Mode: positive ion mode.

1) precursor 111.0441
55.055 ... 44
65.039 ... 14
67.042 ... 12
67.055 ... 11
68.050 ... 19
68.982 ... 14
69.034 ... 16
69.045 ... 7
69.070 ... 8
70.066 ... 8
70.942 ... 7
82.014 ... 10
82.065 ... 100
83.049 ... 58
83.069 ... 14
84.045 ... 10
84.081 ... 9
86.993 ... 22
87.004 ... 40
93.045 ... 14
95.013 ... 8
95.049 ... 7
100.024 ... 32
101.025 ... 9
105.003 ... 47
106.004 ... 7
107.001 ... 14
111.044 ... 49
Ion C6H7O2+, likely [M+H]+ of C6H6O2; structure open. RT = 0.7 min

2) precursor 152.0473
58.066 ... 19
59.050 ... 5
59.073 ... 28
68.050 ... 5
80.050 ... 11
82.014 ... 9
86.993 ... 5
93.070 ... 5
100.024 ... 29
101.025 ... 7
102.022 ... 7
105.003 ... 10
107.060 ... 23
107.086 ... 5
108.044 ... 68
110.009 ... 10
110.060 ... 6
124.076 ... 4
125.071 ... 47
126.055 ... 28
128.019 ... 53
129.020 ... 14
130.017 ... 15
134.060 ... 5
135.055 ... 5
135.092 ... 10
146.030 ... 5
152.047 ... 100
Best ion formula, uncertain: C6H11KNO+. This ion alone may not settle the call. Much of the strong signal is not assigned to this ion. RT = 0.6 min

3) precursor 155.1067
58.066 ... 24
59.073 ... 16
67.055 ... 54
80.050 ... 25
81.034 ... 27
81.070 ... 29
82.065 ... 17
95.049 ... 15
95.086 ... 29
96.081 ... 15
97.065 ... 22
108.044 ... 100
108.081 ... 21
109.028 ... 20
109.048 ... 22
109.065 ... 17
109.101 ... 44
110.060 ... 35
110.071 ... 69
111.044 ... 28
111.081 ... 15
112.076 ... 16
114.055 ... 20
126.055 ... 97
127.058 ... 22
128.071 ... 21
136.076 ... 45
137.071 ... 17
Ion C9H15O2+, likely [M+H]+ of C9H14O2; structure open. Much of the strong signal is not assigned to this ion. RT = 0.7 min

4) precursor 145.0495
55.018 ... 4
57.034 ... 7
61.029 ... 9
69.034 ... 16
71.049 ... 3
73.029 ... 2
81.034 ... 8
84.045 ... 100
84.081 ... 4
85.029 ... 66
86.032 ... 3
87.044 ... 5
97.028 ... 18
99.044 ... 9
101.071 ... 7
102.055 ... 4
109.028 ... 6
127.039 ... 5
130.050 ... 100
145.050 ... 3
Composition C6H9O4+; not identified further. Possibly formed in the source. Much of the strong signal is not assigned to this ion. RT = 0.2 min

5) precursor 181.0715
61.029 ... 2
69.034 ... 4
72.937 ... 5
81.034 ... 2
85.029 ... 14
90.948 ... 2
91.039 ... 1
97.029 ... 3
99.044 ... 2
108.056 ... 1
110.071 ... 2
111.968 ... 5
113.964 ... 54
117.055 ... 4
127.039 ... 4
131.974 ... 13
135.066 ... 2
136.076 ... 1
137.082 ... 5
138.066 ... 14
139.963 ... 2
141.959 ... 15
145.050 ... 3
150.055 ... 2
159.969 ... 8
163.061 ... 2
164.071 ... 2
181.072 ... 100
Best ion formula, uncertain: C7H9N4O2+. RT = 0.5 min

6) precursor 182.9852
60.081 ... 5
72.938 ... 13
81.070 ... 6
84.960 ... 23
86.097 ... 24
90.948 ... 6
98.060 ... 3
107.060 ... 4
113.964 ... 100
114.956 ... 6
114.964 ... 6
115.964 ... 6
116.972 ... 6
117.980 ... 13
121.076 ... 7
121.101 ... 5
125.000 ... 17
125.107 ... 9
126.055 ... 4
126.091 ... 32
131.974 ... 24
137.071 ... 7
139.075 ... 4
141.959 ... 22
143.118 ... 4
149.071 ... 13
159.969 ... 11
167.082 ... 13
Probably not a sample metabolite as such: iron adduct ion, FeC5H7N2O2+. A better scan would help confirm this. RT = 0.7 min

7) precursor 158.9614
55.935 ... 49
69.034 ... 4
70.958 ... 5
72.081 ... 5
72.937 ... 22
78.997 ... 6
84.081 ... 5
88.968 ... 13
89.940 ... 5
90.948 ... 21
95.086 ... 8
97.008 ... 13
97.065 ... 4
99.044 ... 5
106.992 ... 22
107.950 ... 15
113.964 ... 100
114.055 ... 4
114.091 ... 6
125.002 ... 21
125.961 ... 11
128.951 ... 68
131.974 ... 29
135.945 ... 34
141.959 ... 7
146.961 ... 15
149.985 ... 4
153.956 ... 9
Likely inorganic or metal-containing ion. RT = 0.7 min

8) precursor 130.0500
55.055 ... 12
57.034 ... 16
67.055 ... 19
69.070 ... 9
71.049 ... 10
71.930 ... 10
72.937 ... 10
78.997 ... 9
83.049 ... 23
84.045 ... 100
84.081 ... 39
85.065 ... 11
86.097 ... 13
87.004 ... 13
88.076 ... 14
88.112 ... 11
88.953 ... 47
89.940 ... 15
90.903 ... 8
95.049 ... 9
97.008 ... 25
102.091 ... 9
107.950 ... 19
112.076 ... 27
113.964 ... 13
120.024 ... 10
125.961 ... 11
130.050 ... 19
Composition C5H8NO3+; not identified further. RT = 0.7 min

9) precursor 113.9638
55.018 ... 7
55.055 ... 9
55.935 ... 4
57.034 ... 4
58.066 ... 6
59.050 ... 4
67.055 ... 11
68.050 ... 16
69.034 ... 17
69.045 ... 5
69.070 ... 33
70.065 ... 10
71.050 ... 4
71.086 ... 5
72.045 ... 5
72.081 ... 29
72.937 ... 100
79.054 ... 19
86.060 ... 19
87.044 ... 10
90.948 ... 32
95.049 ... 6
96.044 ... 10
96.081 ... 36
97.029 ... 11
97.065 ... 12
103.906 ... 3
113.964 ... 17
Probably not a sample metabolite as such: iron adduct ion, FeC2H4NO+. RT = 0.8 min

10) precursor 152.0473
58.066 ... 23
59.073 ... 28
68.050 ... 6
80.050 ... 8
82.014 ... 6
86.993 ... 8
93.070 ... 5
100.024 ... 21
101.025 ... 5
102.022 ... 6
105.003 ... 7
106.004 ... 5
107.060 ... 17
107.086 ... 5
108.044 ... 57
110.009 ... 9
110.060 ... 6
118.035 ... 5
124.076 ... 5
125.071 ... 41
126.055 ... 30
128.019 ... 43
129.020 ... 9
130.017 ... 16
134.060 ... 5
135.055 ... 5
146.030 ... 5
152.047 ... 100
Composition C6H11KNO+; not identified further. This ion alone may not settle the call. Much of the strong signal is not assigned to this ion. RT = 0.8 min

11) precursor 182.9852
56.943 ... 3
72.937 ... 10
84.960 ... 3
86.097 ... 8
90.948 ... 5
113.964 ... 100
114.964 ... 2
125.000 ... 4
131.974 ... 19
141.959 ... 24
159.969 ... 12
Likely inorganic or metal-containing ion. RT = 0.7 min

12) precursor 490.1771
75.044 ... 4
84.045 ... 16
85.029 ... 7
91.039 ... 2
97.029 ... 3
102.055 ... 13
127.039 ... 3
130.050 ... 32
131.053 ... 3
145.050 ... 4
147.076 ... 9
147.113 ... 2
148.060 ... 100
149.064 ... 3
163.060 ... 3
Probably not a sample metabolite as such: magnesium adduct ion, MgC17H30N4O11+. RT = 0.5 min

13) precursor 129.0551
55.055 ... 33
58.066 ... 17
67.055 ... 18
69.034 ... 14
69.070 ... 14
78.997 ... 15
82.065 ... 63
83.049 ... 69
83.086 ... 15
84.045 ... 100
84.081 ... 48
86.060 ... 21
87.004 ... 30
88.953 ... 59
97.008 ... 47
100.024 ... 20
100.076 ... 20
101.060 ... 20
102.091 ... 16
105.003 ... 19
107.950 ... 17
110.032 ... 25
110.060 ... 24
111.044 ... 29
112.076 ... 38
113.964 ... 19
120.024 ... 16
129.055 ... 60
Neutral losses: H2O to 111.044, CO to 101.060, CH2O2 to 83.049, C2H2O3 to 55.055. Low-mass fragments fit 111.044 C6H7O2+, 101.060 C5H9O2+, 84.045 C4H6NO+, 83.049 C5H7O+, 69.070 C5H9+, 69.034 C4H5O+, 67.055 C5H7+. Often a marker: 84.045 (glutamate or glutamine fragment); isomers are possible. No confident formula. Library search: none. RT = 0.8 min

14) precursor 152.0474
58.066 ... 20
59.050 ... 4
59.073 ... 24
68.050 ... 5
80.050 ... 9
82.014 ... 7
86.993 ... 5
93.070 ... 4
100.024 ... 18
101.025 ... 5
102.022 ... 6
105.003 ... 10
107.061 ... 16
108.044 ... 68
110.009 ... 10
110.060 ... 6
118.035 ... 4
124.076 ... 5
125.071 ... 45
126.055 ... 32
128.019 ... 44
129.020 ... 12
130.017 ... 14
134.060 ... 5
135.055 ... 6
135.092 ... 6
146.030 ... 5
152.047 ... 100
Low-mass fragments fit 108.044 C6H6NO+, 80.050 C5H6N+, 68.050 C4H6N+, 59.050 C3H7O+, 58.066 C3H8N+. No confident formula. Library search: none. RT = 1.0 min

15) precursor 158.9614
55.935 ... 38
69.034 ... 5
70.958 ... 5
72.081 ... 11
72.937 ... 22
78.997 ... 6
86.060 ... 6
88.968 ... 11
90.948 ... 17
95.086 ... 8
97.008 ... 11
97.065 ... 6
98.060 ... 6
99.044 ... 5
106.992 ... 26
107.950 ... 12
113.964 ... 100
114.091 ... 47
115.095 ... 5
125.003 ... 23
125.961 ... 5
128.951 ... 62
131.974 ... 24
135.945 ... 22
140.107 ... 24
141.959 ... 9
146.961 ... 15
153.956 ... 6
Likely inorganic or metal-containing ion. RT = 0.9 min

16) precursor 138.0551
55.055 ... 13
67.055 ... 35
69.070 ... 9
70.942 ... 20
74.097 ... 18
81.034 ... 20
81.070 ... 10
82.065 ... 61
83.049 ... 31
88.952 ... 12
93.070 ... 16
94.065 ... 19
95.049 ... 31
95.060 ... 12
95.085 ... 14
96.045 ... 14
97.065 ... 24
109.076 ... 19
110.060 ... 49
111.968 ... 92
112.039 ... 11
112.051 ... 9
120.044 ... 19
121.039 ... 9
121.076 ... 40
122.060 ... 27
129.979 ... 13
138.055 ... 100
Composition C7H8NO2+; not identified further. RT = 0.1 min

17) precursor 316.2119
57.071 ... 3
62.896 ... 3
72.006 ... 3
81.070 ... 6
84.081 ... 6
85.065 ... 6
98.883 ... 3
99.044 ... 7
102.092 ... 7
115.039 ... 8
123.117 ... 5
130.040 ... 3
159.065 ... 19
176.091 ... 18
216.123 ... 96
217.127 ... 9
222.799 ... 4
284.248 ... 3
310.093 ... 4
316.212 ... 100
Tentatively COC(=O)CCC(=O)OCCN1C(C)(C)CC(O)CC1(C)C (C16H29NO5, [M+H]+). RT = 1.0 min.
Fragment ions: 81.070 C6H9+; 84.081 C5H10N+; 85.065 C5H9O+; 99.044 C5H7O2+; 102.092 C5H12NO+; 115.039 C5H7O3+; 123.117 C9H15+; 159.065 C7H11O4+; 176.091 C7H14NO4+; 216.123 C10H18NO4+; 316.212 C16H30NO5+ (precursor)
Ranked candidates for C16H29NO5 [M+H]+: COC(=O)CCC(=O)OCCN1C(C)(C)CC(O)CC1(C)C: 64%; C=C(CC(=O)OC)OOCCN1C(C)(C)CC(O)CC1(C)C: 6%; COC(=O)CCC(=O)OCCN1C(C)(C)CCC(O)C1(C)C: 3%; other: 27%

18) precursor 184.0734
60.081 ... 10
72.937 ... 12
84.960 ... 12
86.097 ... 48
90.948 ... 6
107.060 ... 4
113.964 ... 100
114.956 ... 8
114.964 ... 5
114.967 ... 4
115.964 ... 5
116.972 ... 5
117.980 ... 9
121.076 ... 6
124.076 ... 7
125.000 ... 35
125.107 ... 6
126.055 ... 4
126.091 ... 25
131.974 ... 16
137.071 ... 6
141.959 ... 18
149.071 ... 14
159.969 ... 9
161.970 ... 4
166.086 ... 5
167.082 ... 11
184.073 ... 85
Composition C5H15NO4P+; not identified further. Much of the strong signal is not assigned to this ion. RT = 0.5 min

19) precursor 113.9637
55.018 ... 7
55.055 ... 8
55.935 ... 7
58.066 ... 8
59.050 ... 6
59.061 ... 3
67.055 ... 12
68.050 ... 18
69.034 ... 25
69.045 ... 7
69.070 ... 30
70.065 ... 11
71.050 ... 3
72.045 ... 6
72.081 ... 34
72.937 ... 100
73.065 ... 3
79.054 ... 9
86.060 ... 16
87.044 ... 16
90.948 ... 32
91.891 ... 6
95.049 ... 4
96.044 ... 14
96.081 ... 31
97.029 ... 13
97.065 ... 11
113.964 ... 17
Probably not a sample metabolite as such: iron adduct ion, FeC2H4NO+. A better scan would help confirm this. RT = 0.7 min

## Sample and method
Sample origin: Homo sapiens
Instrument: Q Exactive
Material: human milk
